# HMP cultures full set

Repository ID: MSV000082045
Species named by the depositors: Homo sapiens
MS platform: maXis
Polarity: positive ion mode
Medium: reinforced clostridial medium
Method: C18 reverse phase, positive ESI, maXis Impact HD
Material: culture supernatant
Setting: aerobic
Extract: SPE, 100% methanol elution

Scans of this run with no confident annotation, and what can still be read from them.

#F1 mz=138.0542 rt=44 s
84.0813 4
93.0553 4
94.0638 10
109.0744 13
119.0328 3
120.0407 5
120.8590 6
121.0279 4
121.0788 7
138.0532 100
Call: Composition C7H8NO2+; not identified further.

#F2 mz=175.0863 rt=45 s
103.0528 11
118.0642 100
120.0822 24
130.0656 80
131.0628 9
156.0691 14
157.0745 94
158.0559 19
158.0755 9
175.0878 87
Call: Ranked ion formulas (unconfirmed): C10H11N2O+ 0.93. Top candidate: [M+H]+ of C10H10N2O. Assuming C10H11N2O+: fragment formulas: 157.0745 C10H9N2+, 130.0656 C9H8N+, 118.0642 C8H8N+, 103.0528 C8H7+. Losses from the precursor: H2O to 157.0745.

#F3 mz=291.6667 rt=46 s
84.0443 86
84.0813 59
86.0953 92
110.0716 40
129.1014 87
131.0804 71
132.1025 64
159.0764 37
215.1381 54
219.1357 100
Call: Low-mass fragments fit 86.0953 C5H12N+, 84.0813 C5H10N+, 84.0443 C4H6NO+.

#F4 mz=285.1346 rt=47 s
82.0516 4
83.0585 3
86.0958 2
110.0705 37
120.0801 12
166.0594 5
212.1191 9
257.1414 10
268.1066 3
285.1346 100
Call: Tentatively CYCLO(-HIS-PHE), O=C1NC(Cc2cnc[nH]2)C(=O)NC1Cc1ccccc1 or a related isomer (C15H16N4O2, [M+H]+). Class: Carboxylic acids and derivatives.
Chance of each structure: CYCLO(-HIS-PHE), O=C1NC(Cc2cnc[nH]2)C(=O)NC1Cc1ccccc1 as [M+H]+ 0.69; Phe-his, NC(Cc1ccccc1)C(=O)NC(Cc1cnc[nH]1)C(=O)O as [M+H-H2O]+ 0.09; none of these 0.22
Annotated peaks: 86.0958 C5H12N+; 110.0705 C5H8N3+; 166.0594 C7H8N3O2+; 268.1066 C15H14N3O2+ loss of NH3; 285.1346 precursor

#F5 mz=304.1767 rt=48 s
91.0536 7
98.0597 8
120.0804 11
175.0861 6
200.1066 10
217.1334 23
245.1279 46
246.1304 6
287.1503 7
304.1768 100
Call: Likely N=C(N)NCCCC1NC(=O)C(Cc2ccccc2)NC1=O or a close isomer (C15H21N5O2, [M+H]+). Class: Carboxylic acids and derivatives.
Chance of each structure for C15H21N5O2 [M+H]+: N=C(N)NCCCC1NC(=O)C(Cc2ccccc2)NC1=O 0.74; none of these 0.26
Annotated peaks: 91.0536 C7H7+; 98.0597 C5H8NO+; 175.0861 C10H11N2O+; 200.1066 C13H14NO+; 217.1334 C13H17N2O+ loss of C2H5N3O; 245.1279 C14H17N2O2+ loss of CH5N3; 287.1503 C15H19N4O2+ loss of NH3; 304.1768 precursor

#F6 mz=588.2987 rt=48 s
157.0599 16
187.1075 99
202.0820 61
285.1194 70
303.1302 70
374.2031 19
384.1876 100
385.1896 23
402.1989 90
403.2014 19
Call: Best ion formula, uncertain: C24H42N7O10+. Class: Carboxylic acids and derivatives.
Annotated peaks: 157.0599 C6H9N2O3+; 187.1075 C8H15N2O3+; 285.1194 C11H17N4O5+

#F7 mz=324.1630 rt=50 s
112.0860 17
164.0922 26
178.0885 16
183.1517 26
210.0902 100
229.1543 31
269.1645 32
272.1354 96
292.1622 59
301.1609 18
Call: Unknown.

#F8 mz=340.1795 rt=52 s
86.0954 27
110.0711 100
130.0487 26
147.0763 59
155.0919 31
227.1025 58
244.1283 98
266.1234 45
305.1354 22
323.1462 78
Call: Best ion formula, uncertain: C18H22N5O2+. A better scan would help confirm this.

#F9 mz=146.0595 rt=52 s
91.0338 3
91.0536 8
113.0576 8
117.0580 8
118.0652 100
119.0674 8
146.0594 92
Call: Composition C9H8NO+; not identified further. A better scan would help confirm this.
Annotated peaks: 91.0536 C7H7+ loss of C2HNO; 118.0652 C8H8N+ loss of CO; 146.0594 precursor

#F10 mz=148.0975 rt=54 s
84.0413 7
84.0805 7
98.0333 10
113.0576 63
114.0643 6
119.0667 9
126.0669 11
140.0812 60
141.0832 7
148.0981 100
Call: Losses from the precursor: CH2O2 + H2O to 84.0805. Low-mass fragments fit 84.0805 C5H10N+.

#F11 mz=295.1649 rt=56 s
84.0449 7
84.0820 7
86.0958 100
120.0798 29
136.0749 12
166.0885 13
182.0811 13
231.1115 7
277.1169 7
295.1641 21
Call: Tentatively H-Leu-Tyr-OH, CC(C)CC(N)C(=O)NC(Cc1ccc(O)cc1)C(=O)O or a related isomer (C15H22N2O4, [M+H]+). Class: Carboxylic acids and derivatives.
Chance of each structure for C15H22N2O4 [M+H]+: H-Leu-Tyr-OH, CC(C)CC(N)C(=O)NC(Cc1ccc(O)cc1)C(=O)O 0.54; Ile-Tyr, CCC(C)C(N)C(=O)NC(Cc1ccc(O)cc1)C(=O)O 0.11; none of these 0.35
Annotated peaks: 84.0449 C4H6NO+; 86.0958 C5H12N+; 136.0749 C8H10NO+; 182.0811 C9H12NO3+; 231.1115 C13H15N2O2+ loss of C2H8O2

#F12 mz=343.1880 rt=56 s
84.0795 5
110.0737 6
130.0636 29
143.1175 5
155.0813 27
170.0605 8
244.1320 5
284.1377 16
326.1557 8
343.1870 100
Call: Tentatively NC(N)=NCCCC1NC(=O)C(Cc2c[nH]c3ccccc23)NC1=O or a related isomer (C17H22N6O2, [M+H]+). Class: Indoles and derivatives. A better scan would help confirm this.
Chance of each structure for C17H22N6O2 [M+H]+: NC(N)=NCCCC1NC(=O)C(Cc2c[nH]c3ccccc23)NC1=O 0.56; none of these 0.44
Annotated peaks: 84.0795 C5H10N+; 130.0636 C9H8N+; 143.1175 C7H15N2O+; 155.0813 C7H11N2O2+; 170.0605 C11H8NO+; 284.1377 C16H18N3O2+ loss of CH5N3; 343.1870 precursor

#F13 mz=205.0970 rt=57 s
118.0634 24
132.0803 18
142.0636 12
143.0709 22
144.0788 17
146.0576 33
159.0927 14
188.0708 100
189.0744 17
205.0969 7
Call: Ion C11H13N2O2+, likely [M+H]+ of C11H12N2O2; structure open. A better scan would help confirm this.
Chance of each structure for C11H12N2O2 [M+H]+: Tryptophan, NC(Cc1c[nH]c2ccccc12)C(=O)O 0.32; none of these 0.68
Annotated peaks: 132.0803 C9H10N+ loss of C2H3NO2; 142.0636 C10H8N+ loss of CH5NO2; 188.0708 C11H10NO2+ loss of NH3; 205.0969 precursor

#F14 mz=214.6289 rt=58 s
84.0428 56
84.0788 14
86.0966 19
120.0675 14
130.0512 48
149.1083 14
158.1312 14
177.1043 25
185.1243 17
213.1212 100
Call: Unknown.

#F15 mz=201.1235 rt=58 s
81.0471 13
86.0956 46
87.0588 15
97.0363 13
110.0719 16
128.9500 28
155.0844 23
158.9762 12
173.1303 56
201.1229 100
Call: Composition C9H17N2O3+; not identified further. A better scan would help confirm this.

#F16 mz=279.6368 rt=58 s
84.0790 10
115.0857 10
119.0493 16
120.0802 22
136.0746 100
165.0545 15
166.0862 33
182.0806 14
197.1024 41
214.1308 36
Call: Unknown.

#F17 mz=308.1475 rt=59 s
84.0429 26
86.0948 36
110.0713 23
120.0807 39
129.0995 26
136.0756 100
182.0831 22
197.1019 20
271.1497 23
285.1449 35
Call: Best ion formula, uncertain: C16H22NO5+. A better scan would help confirm this.

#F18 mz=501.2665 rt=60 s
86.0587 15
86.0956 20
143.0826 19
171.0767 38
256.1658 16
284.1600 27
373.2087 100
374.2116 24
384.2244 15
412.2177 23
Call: Ion C21H37N6O8+, likely [M+H]+ of C21H36N6O8; structure open.
Annotated peaks: 86.0587 C4H8NO+; 86.0956 C5H12N+; 171.0767 C7H11N2O3+; 284.1600 C13H22N3O4+; 373.2087 C16H29N4O6+; 384.2244 C17H30N5O5+; 412.2177 C18H30N5O6+ loss of C3H7NO2

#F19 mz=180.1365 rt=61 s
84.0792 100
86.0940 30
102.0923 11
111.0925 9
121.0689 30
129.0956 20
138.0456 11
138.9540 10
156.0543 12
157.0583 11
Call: Low-mass fragments fit 84.0792 C5H10N+.

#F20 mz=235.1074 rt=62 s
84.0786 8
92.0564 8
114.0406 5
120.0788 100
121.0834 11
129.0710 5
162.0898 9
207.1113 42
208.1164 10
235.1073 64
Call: Ion C12H15N2O3+, likely [M+H]+ of C12H14N2O3; structure open.

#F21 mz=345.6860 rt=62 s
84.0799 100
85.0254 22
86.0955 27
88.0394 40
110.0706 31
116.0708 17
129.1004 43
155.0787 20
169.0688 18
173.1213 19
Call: Low-mass fragments fit 116.0708 C5H10NO2+, 88.0394 C3H6NO2+, 86.0955 C5H12N+, 84.0799 C5H10N+.

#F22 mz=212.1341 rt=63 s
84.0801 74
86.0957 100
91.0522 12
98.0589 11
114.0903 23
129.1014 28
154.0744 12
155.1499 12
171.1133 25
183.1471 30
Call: Not annotated.

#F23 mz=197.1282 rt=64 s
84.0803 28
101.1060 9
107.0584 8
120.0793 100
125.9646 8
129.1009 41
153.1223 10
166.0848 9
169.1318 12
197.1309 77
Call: Ranked ion formulas (unconfirmed): C10H17N2O2+ 0.40. Losses from the precursor: CO to 169.1318. Low-mass fragments fit 101.1060 C5H13N2+, 84.0803 C5H10N+.

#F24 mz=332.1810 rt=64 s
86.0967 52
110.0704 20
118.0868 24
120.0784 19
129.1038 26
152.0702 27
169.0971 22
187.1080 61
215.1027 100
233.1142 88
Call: Best ion formula, uncertain: C14H26N3O6+.
Chance of each structure for C14H25N3O6 [M+H]+: Asp-Val-Val, CC(C)C(NC(=O)C(NC(=O)C(N)CC(=O)O)C(C)C)C(=O)O 0.09; Val-Asp-Val, CC(C)C(N)C(=O)NC(CC(=O)O)C(=O)NC(C(=O)O)C(C)C 0.06; none of these 0.85
Annotated peaks: 86.0967 C5H12N+; 110.0704 C5H8N3+; 118.0868 C5H12NO2+; 152.0702 C8H10NO2+; 169.0971 C8H13N2O2+; 187.1080 C8H15N2O3+; 215.1027 C9H15N2O4+

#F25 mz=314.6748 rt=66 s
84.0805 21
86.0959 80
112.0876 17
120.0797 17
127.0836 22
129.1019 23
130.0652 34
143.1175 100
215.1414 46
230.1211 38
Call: Low-mass fragments fit 86.0959 C5H12N+, 84.0805 C5H10N+.

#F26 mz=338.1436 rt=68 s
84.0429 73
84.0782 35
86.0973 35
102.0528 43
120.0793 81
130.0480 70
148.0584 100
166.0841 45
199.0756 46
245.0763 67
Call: Low-mass fragments fit 86.0973 C5H12N+.

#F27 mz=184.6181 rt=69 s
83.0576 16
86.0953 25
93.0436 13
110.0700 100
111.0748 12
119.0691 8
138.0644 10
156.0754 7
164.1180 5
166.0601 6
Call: Unassigned.

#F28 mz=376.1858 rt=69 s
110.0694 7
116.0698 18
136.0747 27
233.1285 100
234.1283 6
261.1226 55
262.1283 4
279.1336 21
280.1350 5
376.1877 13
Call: Likely Pro-Tyr-Pro, O=C(NC(Cc1ccc(O)cc1)C(=O)N1CCCC1C(=O)O)C1CCCN1 or a close isomer (C19H25N3O5, [M+H]+).
Chance of each structure for C19H25N3O5 [M+H]+: Pro-Tyr-Pro, O=C(NC(Cc1ccc(O)cc1)C(=O)N1CCCC1C(=O)O)C1CCCN1 0.72; none of these 0.28
Annotated peaks: 116.0698 C5H10NO2+; 136.0747 C8H10NO+; 233.1285 C13H17N2O2+; 234.1283 C17H16N+; 261.1226 C14H17N2O3+; 279.1336 C14H19N2O4+ loss of C5H7NO; 376.1877 precursor

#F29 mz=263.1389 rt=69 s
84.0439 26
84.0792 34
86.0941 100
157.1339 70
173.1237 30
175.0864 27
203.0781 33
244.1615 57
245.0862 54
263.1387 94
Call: Best ion formula, uncertain: C14H19N2O3+. A better scan would help confirm this. Much of the strong signal is not assigned to this ion.

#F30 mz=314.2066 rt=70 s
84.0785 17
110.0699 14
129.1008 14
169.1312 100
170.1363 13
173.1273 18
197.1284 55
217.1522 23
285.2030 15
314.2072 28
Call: Best ion formula, uncertain: C15H28N3O4+.

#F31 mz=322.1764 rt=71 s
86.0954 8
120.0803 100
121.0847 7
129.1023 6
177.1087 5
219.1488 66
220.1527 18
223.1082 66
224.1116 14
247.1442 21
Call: Likely Val-Phe-Gly, CC(C)C(N)C(=O)NC(Cc1ccccc1)C(=O)NCC(=O)O or a close isomer (C16H23N3O4, [M+H]+). Class: Polypeptides.
Chance of each structure for C16H23N3O4 [M+H]+: Val-Phe-Gly, CC(C)C(N)C(=O)NC(Cc1ccccc1)C(=O)NCC(=O)O 0.76; none of these 0.24
Annotated peaks: 86.0954 C5H12N+; 219.1488 C13H19N2O+; 223.1082 C11H15N2O3+ loss of C5H9NO; 247.1442 C14H19N2O2+ loss of C2H5NO2

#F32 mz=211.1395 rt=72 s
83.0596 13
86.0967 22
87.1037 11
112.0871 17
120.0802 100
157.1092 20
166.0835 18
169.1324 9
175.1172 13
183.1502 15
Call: Losses from the precursor: 2 H2O to 175.1172.

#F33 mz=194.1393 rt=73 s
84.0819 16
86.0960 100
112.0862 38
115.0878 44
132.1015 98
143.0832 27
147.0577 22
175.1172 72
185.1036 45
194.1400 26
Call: Best ion formula, uncertain: C8H20NO4+. A better scan would help confirm this. Much of the strong signal is not assigned to this ion.

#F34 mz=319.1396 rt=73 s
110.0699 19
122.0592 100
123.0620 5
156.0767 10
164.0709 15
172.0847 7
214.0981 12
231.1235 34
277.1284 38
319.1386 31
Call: Ion C15H19N4O4+, likely [M+H]+ of C15H18N4O4; structure open. Class: Carboxylic acids and derivatives.
Chance of each structure for C15H18N4O4 [M+H]+: CC(=O)c1cccn1CCC(=O)NC(Cc1cnc[nH]1)C(=O)O (in silico) 0.17; none of these 0.83
Annotated peaks: 110.0699 C5H8N3+; 122.0592 C7H8NO+; 156.0767 C6H10N3O2+; 164.0709 C9H10NO2+; 231.1235 C12H15N4O+ loss of C3H4O3; 277.1284 C13H17N4O3+ loss of C2H2O; 319.1386 precursor
